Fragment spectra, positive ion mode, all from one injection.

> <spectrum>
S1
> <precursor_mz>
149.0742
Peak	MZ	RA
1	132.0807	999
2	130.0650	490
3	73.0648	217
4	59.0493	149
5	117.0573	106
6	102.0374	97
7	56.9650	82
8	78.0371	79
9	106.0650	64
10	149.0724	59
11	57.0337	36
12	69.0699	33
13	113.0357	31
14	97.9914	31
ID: Ion formula C5H13N2OS+; adduct and structure open. Some main peaks are unassigned, so the spectrum may be mixed. Retention time: 215 s.

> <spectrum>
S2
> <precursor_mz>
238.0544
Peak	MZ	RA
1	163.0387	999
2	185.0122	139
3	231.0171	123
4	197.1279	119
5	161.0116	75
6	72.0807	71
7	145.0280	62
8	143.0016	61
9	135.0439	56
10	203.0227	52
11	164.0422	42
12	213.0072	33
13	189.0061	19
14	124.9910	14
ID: Probably not a sample metabolite as such: calcium adduct ion, CaC7H18O4S+. Confidence 0.79. Retention time: 239 s.

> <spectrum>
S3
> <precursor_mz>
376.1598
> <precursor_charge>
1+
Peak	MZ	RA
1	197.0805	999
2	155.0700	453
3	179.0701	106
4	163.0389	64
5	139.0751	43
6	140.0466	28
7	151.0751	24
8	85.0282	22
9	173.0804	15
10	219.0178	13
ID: [M+NH4]+ of C16H22O9; a weak lead is COc1cc(C(C)=O)cc(OC)c1OC1OC(CO)C(O)C(O)C1O or something close to it. Class: Organooxygen compounds. Confidence 0.51. Retention time: 242 s.
Structure candidates for C16H22O9 [M+NH4]+, most likely first: COc1cc(C(C)=O)cc(OC)c1OC1OC(CO)C(O)C(O)C1O, p=38%; something else, p=62%
Peaks: m/z 139.0751 C8H11O2+; m/z 155.0700 C8H11O3+; m/z 163.0389 C9H7O3+; m/z 179.0701 C10H11O3+; m/z 197.0805 C10H13O4+

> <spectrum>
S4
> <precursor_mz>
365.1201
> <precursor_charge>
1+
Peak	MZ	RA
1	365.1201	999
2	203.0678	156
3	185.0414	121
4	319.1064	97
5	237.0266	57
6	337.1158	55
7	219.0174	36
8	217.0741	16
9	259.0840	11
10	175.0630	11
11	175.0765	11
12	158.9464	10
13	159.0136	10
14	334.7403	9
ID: Ion C16H22NaO8+, likely [M+Na]+ of C16H22O8; structure open. Confidence 0.85. Retention time: 252 s.
Peaks: m/z 159.0136 C2H7O8+; m/z 185.0414 C6H10NaO5+; m/z 203.0678 C10H12NaO3+; m/z 365.1201 C16H22NaO8+ precursor

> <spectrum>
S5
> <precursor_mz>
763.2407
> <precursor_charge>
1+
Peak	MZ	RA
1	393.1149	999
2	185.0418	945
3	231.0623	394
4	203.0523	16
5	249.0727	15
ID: Ion formula probably C34H44NaO18+. Confidence 0.88. Retention time: 300 s.
Peaks: m/z 185.0418 C6H10NaO5+; m/z 231.0623 C11H12NaO4+; m/z 393.1149 C17H22NaO9+

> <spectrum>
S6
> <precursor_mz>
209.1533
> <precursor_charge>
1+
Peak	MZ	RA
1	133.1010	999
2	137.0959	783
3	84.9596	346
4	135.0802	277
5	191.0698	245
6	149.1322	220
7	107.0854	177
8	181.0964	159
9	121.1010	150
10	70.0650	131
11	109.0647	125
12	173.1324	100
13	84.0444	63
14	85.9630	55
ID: Mass differences fit 2 H2O to 173.1324, C2H4O2 to 149.1322. By mass alone: 149.1322 C11H17+, 137.0959 C9H13O+, 135.0802 C9H11O+, 133.1010 C10H13+, 121.1010 C9H13+, 109.0647 C7H9O+, 107.0854 C8H11+. Retention time: 318 s.

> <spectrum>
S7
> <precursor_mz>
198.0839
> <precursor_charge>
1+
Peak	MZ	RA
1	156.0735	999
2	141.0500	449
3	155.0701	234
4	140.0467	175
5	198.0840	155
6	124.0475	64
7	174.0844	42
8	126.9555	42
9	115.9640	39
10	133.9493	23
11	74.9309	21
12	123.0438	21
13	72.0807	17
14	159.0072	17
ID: Ion formula C10H13O4+; adduct and structure open. What was isolated is the M+1 isotope of that ion. Retention time: 321 s.

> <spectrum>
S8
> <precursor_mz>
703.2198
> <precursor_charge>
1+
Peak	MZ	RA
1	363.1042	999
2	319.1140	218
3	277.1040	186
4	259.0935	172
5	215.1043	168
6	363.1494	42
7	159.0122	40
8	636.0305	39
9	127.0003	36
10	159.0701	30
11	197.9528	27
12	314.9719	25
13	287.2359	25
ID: Ion formula probably C32H40NaO16+. Confidence 0.74. Retention time: 381 s.
Peaks: m/z 215.1043 C12H16NaO2+; m/z 259.0935 C13H16NaO4+; m/z 277.1040 C13H18NaO5+; m/z 319.1140 C15H20NaO6+; m/z 363.1042 C16H20NaO8+; m/z 363.1494 C12H27O12+

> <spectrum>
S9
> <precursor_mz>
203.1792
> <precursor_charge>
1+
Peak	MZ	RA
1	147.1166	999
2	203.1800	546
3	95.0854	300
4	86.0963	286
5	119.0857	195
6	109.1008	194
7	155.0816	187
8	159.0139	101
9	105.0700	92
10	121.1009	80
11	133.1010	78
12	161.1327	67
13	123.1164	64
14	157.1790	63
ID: Mass differences fit C4H8 to 147.1166. By mass alone: 161.1327 C12H17+, 147.1166 C11H15+, 133.1010 C10H13+, 123.1164 C9H15+, 121.1009 C9H13+, 119.0857 C9H11+, 109.1008 C8H13+, 105.0700 C8H9+, 95.0854 C7H11+. Retention time: 390 s.

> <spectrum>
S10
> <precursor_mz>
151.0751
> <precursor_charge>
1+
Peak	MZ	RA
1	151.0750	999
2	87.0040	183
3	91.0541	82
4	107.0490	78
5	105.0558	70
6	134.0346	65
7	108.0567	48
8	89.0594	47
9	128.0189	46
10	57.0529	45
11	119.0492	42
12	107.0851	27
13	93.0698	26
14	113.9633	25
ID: Ion formula C9H11O2+; adduct and structure open. Retention time: 410 s.

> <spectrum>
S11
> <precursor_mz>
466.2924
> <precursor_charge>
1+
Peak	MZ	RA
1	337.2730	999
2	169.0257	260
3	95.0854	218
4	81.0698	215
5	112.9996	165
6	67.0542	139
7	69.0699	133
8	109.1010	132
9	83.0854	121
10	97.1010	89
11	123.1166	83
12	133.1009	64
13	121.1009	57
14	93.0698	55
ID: [M+NH4]+ of C22H41O7P; a weak lead is CCCCCC=CCC=CCCCCCCCC(=O)OCC(O)COP(=O)(O)OC or something close to it. Class: Glycerophospholipids. Confidence 0.51. Retention time: 624 s.
Structure candidates for C22H41O7P [M+NH4]+, most likely first: CCCCCC=CCC=CCCCCCCCC(=O)OCC(O)COP(=O)(O)OC, p=51%; CCCCCC=CCC=CCCCCCCCC(=O)OC(CO)COP(=O)(O)OC (in silico), p=4%; something else, p=45%
Peaks: m/z 67.0542 C5H7+; m/z 69.0699 C5H9+; m/z 81.0698 C6H9+; m/z 83.0854 C6H11+; m/z 93.0698 C7H9+; m/z 95.0854 C7H11+; m/z 97.1010 C7H13+; m/z 109.1010 C8H13+; m/z 112.9996 CH6O4P+; m/z 121.1009 C9H13+; m/z 123.1166 C9H15+; m/z 133.1009 C10H13+; m/z 169.0257 C4H10O5P+; m/z 337.2730 C21H37O3+

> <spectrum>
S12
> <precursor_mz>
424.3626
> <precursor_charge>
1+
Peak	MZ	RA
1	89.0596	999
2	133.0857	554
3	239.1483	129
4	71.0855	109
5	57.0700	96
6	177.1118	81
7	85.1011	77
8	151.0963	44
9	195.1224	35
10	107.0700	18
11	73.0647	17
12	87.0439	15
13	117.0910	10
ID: [M+NH4]+ of C22H46O6; probably Laureth-5, CCCCCCCCCCCCOCCOCCOCCOCCOCCO or a near isomer. Class: Organooxygen compounds. Confidence 0.76. Retention time: 679 s.
Structure candidates for C22H46O6 [M+NH4]+, most likely first: Laureth-5, CCCCCCCCCCCCOCCOCCOCCOCCOCCO, p=48%; CCCCCCCCCCC(C)OCCOCCOCCOCCOCCO, p=17%; CCCCCCCCCC(CC)OCCOCCOCCOCCOCCO, p=9%; CCCCCCCC(CCCC)OCCOCCOCCOCCOCCO, p=4%; something else, p=22%
Peaks: m/z 57.0700 C4H9+; m/z 71.0855 C5H11+; m/z 85.1011 C6H13+; m/z 151.0963 C6H15O4+; m/z 239.1483 C10H23O6+

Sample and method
Species: Nicotiana benthamiana
Mass spectrometer: Q Exactive
Study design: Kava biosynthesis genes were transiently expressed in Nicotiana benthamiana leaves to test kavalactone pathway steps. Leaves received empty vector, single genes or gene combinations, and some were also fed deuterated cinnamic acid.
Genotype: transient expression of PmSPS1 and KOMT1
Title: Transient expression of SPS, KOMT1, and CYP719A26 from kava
